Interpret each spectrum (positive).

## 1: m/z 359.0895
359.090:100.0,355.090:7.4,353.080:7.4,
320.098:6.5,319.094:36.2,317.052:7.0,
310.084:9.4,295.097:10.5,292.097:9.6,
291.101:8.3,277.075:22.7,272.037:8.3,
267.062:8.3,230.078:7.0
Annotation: Tentative composition C20H16NaO5+. Another ion of the same compound would help confirm this. Eluted at 149 s.

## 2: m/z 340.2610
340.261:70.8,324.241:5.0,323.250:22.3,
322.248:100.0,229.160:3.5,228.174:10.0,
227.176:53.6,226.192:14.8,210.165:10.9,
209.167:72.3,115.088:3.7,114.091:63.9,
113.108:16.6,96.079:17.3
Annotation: Likely O=C1CCCCCNC(=O)CCCCCNC(=O)CCCCCN1 (C18H33N3O3, [M+H]+). Likely class: Lactams. Confidence 0.73. Eluted at 99 s.
Peaks: 96.079 C6H10N+ | 113.108 C6H13N2+ | 114.091 C6H12NO+ | 226.192 C12H24N3O+ | 227.176 C12H23N2O2+ | 228.174 C16H22N+ | 322.248 C18H32N3O2+ loss of H2O | 340.261 C18H34N3O3+ (precursor)
Ranked candidates for C18H33N3O3 [M+H]+: O=C1CCCCCNC(=O)CCCCCNC(=O)CCCCCN1: 0.73 | none of these: 0.27

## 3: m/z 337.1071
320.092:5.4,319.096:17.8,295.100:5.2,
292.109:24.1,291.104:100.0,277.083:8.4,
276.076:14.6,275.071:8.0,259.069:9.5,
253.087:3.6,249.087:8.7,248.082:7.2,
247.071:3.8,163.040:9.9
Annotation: Ion C20H17O5+, likely [M+H]+ of C20H16O5; structure open. Confidence 0.80. Eluted at 199 s.
Peaks: 163.040 C9H7O3+ | 275.071 C18H11O3+ loss of C2H6O2 | 277.083 C18H13O3+ loss of C2H4O2 | 291.104 C19H15O3+ loss of CH2O2 | 319.096 C20H15O4+ loss of H2O
Ranked candidates for C20H16O5 [M+H]+: COc1cccc2c1C(=O)c1ccc3c(c1C2=O)C(=O)CC(C)(O)C3: 0.21 | none of these: 0.79

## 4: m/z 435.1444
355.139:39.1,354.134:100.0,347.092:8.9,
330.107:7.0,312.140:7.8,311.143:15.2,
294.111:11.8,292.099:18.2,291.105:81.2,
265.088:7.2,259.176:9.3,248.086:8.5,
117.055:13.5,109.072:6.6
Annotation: Tentative composition C25H23O7+. Another ion of the same compound would help confirm this. Some main peaks are unassigned, so the spectrum may be mixed. Eluted at 208 s.

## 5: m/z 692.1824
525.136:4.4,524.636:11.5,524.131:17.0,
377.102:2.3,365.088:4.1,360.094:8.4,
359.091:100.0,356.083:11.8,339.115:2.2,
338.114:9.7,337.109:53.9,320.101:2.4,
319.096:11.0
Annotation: Candidate ion formulas, none certain: C31H34NO17+ (91% of fragment height). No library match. Eluted at 152 s.

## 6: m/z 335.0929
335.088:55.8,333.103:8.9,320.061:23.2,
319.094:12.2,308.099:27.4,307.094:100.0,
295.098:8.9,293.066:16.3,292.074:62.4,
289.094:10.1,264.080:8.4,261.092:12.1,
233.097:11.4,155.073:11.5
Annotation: Ion C20H15O5+, likely [M+H]+ of C20H14O5; structure open. Confidence 0.77. Eluted at 255 s.
Peaks: 233.097 C17H13O+ | 261.092 C18H13O2+ loss of C2H2O3 | 307.094 C19H15O4+ loss of CO | 335.088 C20H15O5+ (precursor)

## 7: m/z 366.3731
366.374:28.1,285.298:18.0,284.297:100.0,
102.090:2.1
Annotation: [M+H]+ of C24H47NO; probably N-cyclohexyloctadecanamide, CCCCCCCCCCCCCCCCCC(=O)NC1CCCCC1 or a near isomer. Likely class: Fatty Acyls. Confidence 0.78. Eluted at 383 s.
Peaks: 284.297 C18H38NO+ loss of C6H10 | 366.374 C24H48NO+ (precursor)
Ranked candidates for C24H47NO [M+H]+: N-cyclohexyloctadecanamide, CCCCCCCCCCCCCCCCCC(=O)NC1CCCCC1: 0.78 | none of these: 0.22

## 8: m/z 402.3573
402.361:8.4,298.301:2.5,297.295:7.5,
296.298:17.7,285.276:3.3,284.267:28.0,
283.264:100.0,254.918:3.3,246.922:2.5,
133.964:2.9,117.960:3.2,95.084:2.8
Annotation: [M]+ of C23H48NO4; a weak lead is 2-hexadecanoyloxyethyl-bis(2-hydroxyethyl)-methylazanium, CCCCCCCCCCCCCCCC(=O)OCC[N+](C)(CCO)CCO or something close to it. Confidence 0.68. Eluted at 259 s.
Peaks: 283.264 C18H35O2+ | 296.298 C19H38NO+ | 402.361 C23H48NO4+ (precursor)
Ranked candidates: 2-hexadecanoyloxyethyl-bis(2-hydroxyethyl)-methylazanium, CCCCCCCCCCCCCCCC(=O)OCC[N+](C)(CCO)CCO as [M]+: 0.68 | 2-[2-[2-(methylamino)ethoxy]ethoxy]ethyl hexadecanoate, CCCCCCCCCCCCCCCC(=O)OCCOCCOCCNC as [M+H]+: 0.03 | none of these: 0.29

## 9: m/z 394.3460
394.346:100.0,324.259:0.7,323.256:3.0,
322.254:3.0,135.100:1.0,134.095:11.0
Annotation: Likely DODPA, CC(C)(C)CC(C)(C)c1ccc(Nc2ccc(C(C)(C)CC(C)(C)C)cc2)cc1 (C28H43N, [M+H]+). Confidence 0.71. Eluted at 386 s.
Peaks: 134.095 C9H12N+ | 322.254 C23H32N+ (*C(C)(C)c1ccc(Nc2ccc(C(C)(C)CC(C)(C)C)cc2)cc1) | 394.346 C28H44N+ (precursor)
Ranked candidates for C28H43N [M+H]+: DODPA, CC(C)(C)CC(C)(C)c1ccc(Nc2ccc(C(C)(C)CC(C)(C)C)cc2)cc1: 0.71 | CCCCCC(C)(C)c1ccc(Nc2ccc(C(C)(C)CCCCC)cc2)cc1: 0.12 | CCC(C)(C)C(C)(C)c1ccc(Nc2ccc(C(C)(C)C(C)(C)CC)cc2)cc1: 0.04 | none of these: 0.13

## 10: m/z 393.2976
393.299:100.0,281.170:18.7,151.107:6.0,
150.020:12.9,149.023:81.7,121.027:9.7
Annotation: Tentative composition C22H42NaO4+. Eluted at 365 s.

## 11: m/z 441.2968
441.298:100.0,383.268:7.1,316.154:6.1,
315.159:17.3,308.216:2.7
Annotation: Tentative composition C26H42NaO4+. Confidence 0.51. Eluted at 378 s.
Peaks: 315.159 C17H24NaO4+ | 441.298 C26H42NaO4+ (precursor)
Ranked candidates for C26H42O4 [M+Na]+: Diisononyl phthalate, CC(C)CCCCCCOC(=O)c1ccccc1C(=O)OCCCCCCC(C)C: 0.32 | none of these: 0.68

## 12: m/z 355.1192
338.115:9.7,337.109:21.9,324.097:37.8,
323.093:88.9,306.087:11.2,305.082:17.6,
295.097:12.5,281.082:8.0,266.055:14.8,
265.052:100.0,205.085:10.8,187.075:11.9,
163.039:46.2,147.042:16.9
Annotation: Ion C20H19O6+, likely [M+H]+ of C20H18O6; structure open. Confidence 0.82. Eluted at 180 s.
Peaks: 147.042 C9H7O2+ | 163.039 C9H7O3+ | 187.075 C12H11O2+ | 205.085 C12H13O3+ | 265.052 C16H9O4+ loss of C4H10O2 | 281.082 C17H13O4+ loss of C3H6O2 | 295.097 C18H15O4+ loss of C2H4O2 | 305.082 C19H13O4+ loss of CH6O2 | 323.093 C19H15O5+ loss of CH4O | 337.109 C20H17O5+ loss of H2O

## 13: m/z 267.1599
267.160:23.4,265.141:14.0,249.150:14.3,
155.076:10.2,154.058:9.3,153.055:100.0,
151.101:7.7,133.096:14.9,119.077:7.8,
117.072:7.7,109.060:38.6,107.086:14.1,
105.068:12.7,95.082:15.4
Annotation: Tentative composition C15H23O4+. Confidence 0.75. Eluted at 134 s.
Peaks: 105.068 C8H9+ | 107.086 C8H11+ | 117.072 C9H9+ | 153.055 C8H9O3+ | 249.150 C15H21O3+ loss of H2O | 267.160 C15H23O4+ (precursor)
Ranked candidates for C15H22O4 [M+H]+: Sambucinol, CC1=CC23OC4C(O)CC(C)(C4(CO)O2)C3(C)CC1: 0.13 | none of these: 0.87

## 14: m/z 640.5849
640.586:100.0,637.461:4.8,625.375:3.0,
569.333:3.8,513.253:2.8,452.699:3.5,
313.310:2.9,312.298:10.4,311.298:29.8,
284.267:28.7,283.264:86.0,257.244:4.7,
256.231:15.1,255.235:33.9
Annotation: Tentative composition C39H78NO5+. Eluted at 402 s.
Peaks: 255.235 C16H31O2+ | 283.264 C18H35O2+ | 311.298 C20H39O2+ | 640.586 C39H78NO5+ (precursor)

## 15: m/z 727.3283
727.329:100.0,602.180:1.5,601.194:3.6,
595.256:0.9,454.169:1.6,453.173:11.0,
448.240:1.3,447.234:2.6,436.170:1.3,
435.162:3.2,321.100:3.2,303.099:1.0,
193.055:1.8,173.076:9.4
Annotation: No formula scored well. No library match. Eluted at 289 s.

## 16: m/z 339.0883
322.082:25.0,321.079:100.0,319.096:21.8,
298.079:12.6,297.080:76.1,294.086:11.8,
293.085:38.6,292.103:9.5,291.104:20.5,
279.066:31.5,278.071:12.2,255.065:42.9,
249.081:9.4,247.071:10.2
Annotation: Losses from the precursor: C2H4O2 to 279.066. No formula scored well. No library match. Eluted at 178 s.

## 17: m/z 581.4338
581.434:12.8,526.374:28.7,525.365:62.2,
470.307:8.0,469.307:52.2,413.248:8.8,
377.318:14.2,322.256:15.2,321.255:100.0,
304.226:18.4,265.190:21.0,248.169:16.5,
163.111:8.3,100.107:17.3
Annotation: [M+H]+ of C36H56N2O4; best candidate, uncertain: CC(C)(C)c1cc(CCC(=O)NCCCCCCNC(=O)CCc2cc(C(C)(C)C)c(O)c(C(C)(C)C)c2)ccc1O. Likely class: Benzene and substituted derivatives. Confidence 0.69. Eluted at 277 s.
Peaks: 163.111 C11H15O+ | 265.190 C15H25N2O2+ | 304.226 C19H30NO2+ | 413.248 C24H33N2O4+ | 469.307 C28H41N2O4+ | 525.365 C32H49N2O4+ loss of C4H8 | 581.434 C36H57N2O4+ (precursor)
Ranked candidates for C36H56N2O4 [M+H]+: CC(C)(C)c1cc(CCC(=O)NCCCCCCNC(=O)CCc2cc(C(C)(C)C)c(O)c(C(C)(C)C)c2)ccc1O: 0.69 | none of these: 0.31

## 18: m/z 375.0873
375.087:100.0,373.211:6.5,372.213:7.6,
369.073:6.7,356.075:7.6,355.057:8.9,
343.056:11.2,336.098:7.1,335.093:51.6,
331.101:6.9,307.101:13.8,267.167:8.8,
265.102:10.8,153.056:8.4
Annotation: The ion is C20H16NaO6+. Another ion of the same compound would help confirm this. Eluted at 161 s.

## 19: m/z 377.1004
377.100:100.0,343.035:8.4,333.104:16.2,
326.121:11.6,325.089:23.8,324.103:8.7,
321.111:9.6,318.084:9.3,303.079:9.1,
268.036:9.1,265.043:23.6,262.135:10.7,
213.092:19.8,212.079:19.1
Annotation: The ion is C20H18NaO6+. Another ion of the same compound would help confirm this. Eluted at 181 s.

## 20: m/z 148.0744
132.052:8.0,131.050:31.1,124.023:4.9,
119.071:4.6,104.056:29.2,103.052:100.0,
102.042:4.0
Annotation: The ion is C9H10NO+. Some main peaks are unassigned, so the spectrum may be mixed. Eluted at 121 s.

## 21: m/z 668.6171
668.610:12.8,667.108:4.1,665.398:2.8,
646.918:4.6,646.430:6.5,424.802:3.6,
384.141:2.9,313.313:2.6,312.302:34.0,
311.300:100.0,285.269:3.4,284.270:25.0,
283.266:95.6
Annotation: The ion is C41H82NO5+. Likely class: Glycerolipids. Confidence 0.98. Eluted at 424 s.
Peaks: 283.266 C18H35O2+

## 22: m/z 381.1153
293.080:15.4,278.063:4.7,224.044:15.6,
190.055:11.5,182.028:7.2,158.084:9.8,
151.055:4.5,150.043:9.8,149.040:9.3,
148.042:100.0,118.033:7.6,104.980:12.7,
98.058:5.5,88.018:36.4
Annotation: No formula scored well. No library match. Eluted at 129 s.

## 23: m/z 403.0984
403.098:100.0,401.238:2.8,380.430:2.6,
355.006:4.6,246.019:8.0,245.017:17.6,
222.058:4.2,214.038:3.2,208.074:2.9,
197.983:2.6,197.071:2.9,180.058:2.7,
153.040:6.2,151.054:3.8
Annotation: Candidate ion formulas, none certain: C19H19N2O6S+ (77% of fragment height). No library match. Eluted at 130 s.

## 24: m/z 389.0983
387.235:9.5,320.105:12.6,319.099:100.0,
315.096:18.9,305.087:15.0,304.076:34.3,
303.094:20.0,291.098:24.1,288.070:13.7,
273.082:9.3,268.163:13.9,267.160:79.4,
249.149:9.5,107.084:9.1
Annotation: Losses from the precursor: C2H2O3 to 315.096, C3H2O3 to 303.094. No formula scored well. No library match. Eluted at 184 s.

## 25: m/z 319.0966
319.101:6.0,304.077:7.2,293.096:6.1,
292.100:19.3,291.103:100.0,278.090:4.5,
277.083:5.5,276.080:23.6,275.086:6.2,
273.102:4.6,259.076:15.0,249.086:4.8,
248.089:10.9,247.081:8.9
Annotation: Tentative composition C20H15O4+. Another ion of the same compound would help confirm this. Confidence 0.50. Eluted at 189 s.
Peaks: 259.076 C18H11O2+ loss of C2H4O2 | 291.103 C19H15O3+ loss of CO

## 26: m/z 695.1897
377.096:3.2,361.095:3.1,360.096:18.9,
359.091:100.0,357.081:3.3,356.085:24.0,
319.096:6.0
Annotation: Likely COc1cccc2c1C(=O)c1ccc3c(c1C2=O)C(=O)CC(C)(O)C3 (C20H16O5, [2M+Na]+). Likely class: Angucyclines. Another ion of the same compound would help confirm this. Confidence 0.77. Eluted at 154 s.

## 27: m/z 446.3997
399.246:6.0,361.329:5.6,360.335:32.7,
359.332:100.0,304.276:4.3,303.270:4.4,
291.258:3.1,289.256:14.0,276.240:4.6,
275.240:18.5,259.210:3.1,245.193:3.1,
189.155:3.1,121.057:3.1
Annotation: Candidate ion formulas, none certain: C29H52NO2+ (66% of fragment height). If right, neutral C29H51NO2, [M+H]+. Assuming C29H52NO2+: fragments: 359.332 C25H43O+, 303.270 C21H35O+, 289.256 C20H33O+, 275.240 C19H31O+. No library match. Eluted at 388 s.

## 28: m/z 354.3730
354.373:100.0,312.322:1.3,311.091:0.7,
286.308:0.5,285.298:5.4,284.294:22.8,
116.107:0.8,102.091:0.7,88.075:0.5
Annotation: Ion C23H48NO+, likely [M+H]+ of C23H47NO; structure open. Likely class: Fatty Acyls. Confidence 1.00. Eluted at 380 s.
Peaks: 284.294 C18H38NO+ loss of C5H10 | 354.373 C23H48NO+ (precursor)
Ranked candidates for C23H47NO [M+H]+: amylamine-C18:0, CCCCCCCCCCCCCCCCCC(=O)NCCCCC: 0.30 | N-(3-methylbutyl)octadecanamide, CCCCCCCCCCCCCCCCCC(=O)NCCC(C)C: 0.14 | CCCCCNC(=O)CCCCCCCCCCCCCCC(C)C (in silico): 0.05 | CCCCCCCCCCCCCCCCCC(=O)NCC(C)CC (in silico): 0.04 | none of these: 0.47

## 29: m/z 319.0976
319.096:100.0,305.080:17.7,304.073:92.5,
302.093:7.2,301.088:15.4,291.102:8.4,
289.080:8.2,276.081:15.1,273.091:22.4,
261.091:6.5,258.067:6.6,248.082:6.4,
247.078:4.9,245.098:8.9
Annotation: Ion C20H15O4+, likely [M+H]+ of C20H14O4; structure open. Confidence 0.71. Eluted at 256 s.
Peaks: 245.098 C18H13O+ loss of C2H2O3 | 247.078 C17H11O2+ loss of C3H4O2 | 261.091 C18H13O2+ loss of C2H2O2 | 273.091 C19H13O2+ loss of CH2O2 | 291.102 C19H15O3+ loss of CO | 301.088 C20H13O3+ loss of H2O | 305.080 C19H13O4+ loss of CH2 | 319.096 C20H15O4+ (precursor)

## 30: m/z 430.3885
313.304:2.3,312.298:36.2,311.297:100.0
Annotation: [M]+ of C25H52NO4; a weak lead is bis(2-hydroxyethyl)-methyl-(2-octadecanoyloxyethyl)azanium, CCCCCCCCCCCCCCCCCC(=O)OCC[N+](C)(CCO)CCO or something close to it. Confidence 0.62. Eluted at 285 s.
Peaks: 311.297 C20H39O2+
Ranked candidates: bis(2-hydroxyethyl)-methyl-(2-octadecanoyloxyethyl)azanium, CCCCCCCCCCCCCCCCCC(=O)OCC[N+](C)(CCO)CCO as [M]+: 0.62 | 2-(2-prop-2-enoxyethoxy)ethyl octadecanoate, C=CCOCCOCCOC(=O)CCCCCCCCCCCCCCCCC as [M+NH4]+: 0.04 | 2-[2-[2-(methylamino)ethoxy]ethoxy]ethyl octadecanoate, CCCCCCCCCCCCCCCCCC(=O)OCCOCCOCCNC as [M+H]+: 0.03 | none of these: 0.31

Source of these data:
Mass spectrometer: microTOF LC
Preparation in this study: Culture extracts diluted 1:10 and analysed by microTOF LC-MS; media controls diluted 1:10 or 1:100.
Run type: standard
Dataset: Streptomyces species QL37 standards
